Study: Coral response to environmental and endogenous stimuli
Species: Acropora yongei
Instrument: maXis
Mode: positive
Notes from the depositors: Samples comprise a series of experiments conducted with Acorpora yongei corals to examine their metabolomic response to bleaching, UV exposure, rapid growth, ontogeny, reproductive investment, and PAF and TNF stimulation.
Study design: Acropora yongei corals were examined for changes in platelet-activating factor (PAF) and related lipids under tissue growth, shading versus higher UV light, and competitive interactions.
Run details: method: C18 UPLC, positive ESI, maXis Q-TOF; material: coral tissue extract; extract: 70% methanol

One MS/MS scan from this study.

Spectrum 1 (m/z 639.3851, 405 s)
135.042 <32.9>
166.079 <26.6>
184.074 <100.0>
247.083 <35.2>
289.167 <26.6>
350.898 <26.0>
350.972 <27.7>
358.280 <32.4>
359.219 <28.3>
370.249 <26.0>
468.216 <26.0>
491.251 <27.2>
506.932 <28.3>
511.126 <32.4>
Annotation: Best ion formula, uncertain: C34H57NO8P+. What was isolated is the M+1 isotope of that ion.
